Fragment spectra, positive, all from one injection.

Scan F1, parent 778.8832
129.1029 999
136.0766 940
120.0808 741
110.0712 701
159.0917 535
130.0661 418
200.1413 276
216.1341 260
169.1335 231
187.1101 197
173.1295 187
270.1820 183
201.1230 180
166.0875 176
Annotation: Small ions: 136.0766 C8H10NO+, 120.0808 C8H10N+. No confident formula. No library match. Elutes at 401 s.

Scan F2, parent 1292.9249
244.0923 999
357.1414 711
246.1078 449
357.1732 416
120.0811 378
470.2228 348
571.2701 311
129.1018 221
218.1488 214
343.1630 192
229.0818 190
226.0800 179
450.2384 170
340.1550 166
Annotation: Small ions: 120.0811 C8H10N+. No confident formula. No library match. Elutes at 418 s.

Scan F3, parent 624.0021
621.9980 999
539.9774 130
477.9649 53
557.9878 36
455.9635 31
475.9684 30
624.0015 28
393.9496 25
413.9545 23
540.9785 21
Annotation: Reads as inorganic or metal-containing ion. Elutes at 395 s.

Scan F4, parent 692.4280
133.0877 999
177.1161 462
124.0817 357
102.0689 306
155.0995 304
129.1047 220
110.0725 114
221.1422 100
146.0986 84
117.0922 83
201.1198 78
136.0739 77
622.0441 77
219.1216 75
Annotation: No confident formula. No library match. Elutes at 315 s.

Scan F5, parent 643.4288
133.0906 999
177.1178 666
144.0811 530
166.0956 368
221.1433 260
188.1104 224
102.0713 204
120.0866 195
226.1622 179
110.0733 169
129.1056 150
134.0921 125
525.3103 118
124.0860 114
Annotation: Small ions: 144.0811 C10H10N+. No confident formula. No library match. Elutes at 307 s.

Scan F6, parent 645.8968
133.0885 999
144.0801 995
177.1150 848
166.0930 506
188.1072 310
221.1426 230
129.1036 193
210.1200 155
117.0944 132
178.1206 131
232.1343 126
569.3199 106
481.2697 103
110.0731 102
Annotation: No confident formula. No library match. Elutes at 305 s.

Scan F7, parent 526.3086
133.0874 999
177.1143 698
144.0779 481
166.0915 342
102.0674 281
146.0943 235
221.1391 185 C10H21O5+
124.0820 180
188.1046 150
196.0884 129
178.1167 119
481.2642 117
437.2390 116
155.1003 110
Annotation: Best ion formula, uncertain: C24H49NO9P+. The call may need more than this one scan. Elutes at 323 s.

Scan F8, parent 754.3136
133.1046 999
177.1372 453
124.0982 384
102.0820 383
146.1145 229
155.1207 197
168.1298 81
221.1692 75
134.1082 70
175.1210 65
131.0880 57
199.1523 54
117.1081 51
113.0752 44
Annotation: No confident formula. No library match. Elutes at 370 s.

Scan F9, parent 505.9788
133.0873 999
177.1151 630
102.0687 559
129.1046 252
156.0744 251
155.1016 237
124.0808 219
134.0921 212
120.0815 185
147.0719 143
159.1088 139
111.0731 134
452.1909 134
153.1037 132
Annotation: Small ions: 120.0815 C8H10N+. No confident formula. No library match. Elutes at 323 s.

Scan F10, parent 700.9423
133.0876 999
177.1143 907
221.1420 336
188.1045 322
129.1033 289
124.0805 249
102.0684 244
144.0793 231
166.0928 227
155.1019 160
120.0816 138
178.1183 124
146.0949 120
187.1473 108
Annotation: Small ions: 120.0816 C8H10N+. No confident formula. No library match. Elutes at 315 s.

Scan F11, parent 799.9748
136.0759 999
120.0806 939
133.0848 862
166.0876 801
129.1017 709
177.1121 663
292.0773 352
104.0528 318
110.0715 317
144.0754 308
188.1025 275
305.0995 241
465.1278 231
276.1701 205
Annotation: Small ions: 144.0754 C5H10N3O2+, 120.0806 C8H10N+. No confident formula. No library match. Elutes at 325 s.

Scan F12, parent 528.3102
133.0858 999 C6H13O3+
177.1114 563 C8H17O4+
102.0662 460 C3H8N3O+
124.0799 445
144.0764 302 C5H10N3O2+
221.1389 179 C10H21O5+
155.0982 132
437.2345 121 C20H37O10+ (C2H9N3O lost)
166.0893 120
349.1822 114 C16H29O8+ (C6H17N3O3 lost)
393.2092 103 C18H33O9+ (C4H13N3O2 lost)
525.2892 103
481.2590 90
526.2897 87
Annotation: C22H46N3O11+; most likely C22H45N3O11 as [M+H]+. No structure assigned. Elutes at 325 s.
Chance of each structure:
- 0.42 [N-]=[N+]=NCCOCCOCCOCCOCCOCCOCCOCCOCCOCCOCCO as [M+H]+
- 0.06 [N-]=[N+]=C1COCCOCCOCCOCCOCCOCCOCCOCCOCCOCCO1 as [M+NH4]+ (in silico)
- 0.52 other

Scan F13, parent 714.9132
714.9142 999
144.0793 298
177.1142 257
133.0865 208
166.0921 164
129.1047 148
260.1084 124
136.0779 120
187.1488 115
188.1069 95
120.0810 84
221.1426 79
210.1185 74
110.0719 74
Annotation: Small ions: 120.0810 C8H10N+. No confident formula. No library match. Elutes at 315 s.

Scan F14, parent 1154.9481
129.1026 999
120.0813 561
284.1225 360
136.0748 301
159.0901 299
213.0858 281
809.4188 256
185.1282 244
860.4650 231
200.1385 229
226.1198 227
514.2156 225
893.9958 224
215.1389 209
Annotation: Small ions: 120.0813 C8H10N+. No confident formula. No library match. Elutes at 420 s.

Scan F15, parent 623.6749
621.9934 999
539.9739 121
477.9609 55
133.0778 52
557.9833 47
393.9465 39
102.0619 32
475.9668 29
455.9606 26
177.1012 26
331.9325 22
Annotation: Reads as inorganic or metal-containing ion. This scan alone may not settle the call. Elutes at 338 s.

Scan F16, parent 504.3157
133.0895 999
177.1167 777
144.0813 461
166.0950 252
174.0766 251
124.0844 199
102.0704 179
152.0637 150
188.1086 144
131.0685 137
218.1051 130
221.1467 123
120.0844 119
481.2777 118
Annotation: Small ions: 144.0813 C10H10N+. No confident formula. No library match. Elutes at 319 s.

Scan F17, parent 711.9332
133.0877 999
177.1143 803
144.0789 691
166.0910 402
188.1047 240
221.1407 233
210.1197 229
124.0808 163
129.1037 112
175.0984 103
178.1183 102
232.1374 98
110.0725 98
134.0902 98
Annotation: No confident formula. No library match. Elutes at 314 s.

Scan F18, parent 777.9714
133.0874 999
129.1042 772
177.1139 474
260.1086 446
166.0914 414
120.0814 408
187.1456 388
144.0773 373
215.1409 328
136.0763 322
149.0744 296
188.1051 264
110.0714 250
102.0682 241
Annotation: Small ions: 136.0763 C8H10NO+, 120.0814 C8H10N+. No confident formula. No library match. Elutes at 323 s.

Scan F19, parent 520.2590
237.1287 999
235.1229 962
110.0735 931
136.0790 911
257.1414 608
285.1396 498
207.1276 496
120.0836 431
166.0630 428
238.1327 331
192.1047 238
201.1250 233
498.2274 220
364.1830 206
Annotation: No confident formula. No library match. Elutes at 306 s.

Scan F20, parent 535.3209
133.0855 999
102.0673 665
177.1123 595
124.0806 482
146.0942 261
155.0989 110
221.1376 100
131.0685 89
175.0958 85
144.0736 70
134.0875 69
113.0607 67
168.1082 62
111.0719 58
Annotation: Small ions: 113.0607 C6H9O2+. No confident formula. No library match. Elutes at 326 s.

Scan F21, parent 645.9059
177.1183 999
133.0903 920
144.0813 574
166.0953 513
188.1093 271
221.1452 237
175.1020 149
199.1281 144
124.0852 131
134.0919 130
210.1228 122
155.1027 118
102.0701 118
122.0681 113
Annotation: Small ions: 144.0813 C10H10N+. No confident formula. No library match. Elutes at 306 s.

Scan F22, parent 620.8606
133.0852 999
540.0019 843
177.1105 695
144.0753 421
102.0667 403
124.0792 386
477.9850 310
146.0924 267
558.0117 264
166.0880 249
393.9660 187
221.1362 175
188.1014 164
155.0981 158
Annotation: Reads as inorganic or metal-containing ion. This scan alone may not settle the call. Elutes at 356 s.

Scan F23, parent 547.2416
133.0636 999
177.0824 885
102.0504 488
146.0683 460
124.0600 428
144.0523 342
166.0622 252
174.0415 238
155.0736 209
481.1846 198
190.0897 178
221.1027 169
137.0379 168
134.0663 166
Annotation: Best ion formula, uncertain: C24H45KO9P+. This ion alone may not settle the call. Elutes at 389 s.

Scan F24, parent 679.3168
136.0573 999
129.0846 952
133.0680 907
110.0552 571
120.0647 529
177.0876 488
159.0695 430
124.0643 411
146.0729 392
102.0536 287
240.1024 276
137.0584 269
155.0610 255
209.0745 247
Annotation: Small ions: 120.0647 C4H10NO3+, 102.0536 C4H8NO2+. No confident formula. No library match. Elutes at 391 s.

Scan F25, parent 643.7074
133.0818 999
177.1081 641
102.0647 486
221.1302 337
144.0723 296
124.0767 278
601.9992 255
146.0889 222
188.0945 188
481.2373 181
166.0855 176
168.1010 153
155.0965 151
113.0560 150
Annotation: Small ions: 124.0767 C7H10NO+, 102.0647 C3H8N3O+. No confident formula. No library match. Elutes at 341 s.

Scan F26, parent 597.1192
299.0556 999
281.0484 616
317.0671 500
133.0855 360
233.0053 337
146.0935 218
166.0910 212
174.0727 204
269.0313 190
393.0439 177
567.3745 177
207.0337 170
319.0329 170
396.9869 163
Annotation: Reads as siloxane background ion. This scan alone may not settle the call. Elutes at 409 s.

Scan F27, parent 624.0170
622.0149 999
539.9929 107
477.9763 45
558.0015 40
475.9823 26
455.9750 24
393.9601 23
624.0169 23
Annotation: Reads as inorganic or metal-containing ion. Elutes at 397 s.

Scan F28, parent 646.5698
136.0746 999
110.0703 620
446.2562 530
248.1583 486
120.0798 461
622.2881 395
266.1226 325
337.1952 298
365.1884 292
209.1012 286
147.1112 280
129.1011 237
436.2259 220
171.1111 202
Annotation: Small ions: 147.1112 C6H15N2O2+. No confident formula. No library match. Elutes at 329 s.

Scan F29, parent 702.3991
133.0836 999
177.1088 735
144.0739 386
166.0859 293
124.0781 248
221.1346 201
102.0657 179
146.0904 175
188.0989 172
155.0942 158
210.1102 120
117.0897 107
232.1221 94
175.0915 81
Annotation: No confident formula. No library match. Elutes at 345 s.

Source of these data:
Organism: Homo sapiens
MS platform: maXis
Preparation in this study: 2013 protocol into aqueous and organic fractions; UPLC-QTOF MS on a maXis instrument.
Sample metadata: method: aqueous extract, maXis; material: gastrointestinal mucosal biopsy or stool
Study: Human dataset
MassIVE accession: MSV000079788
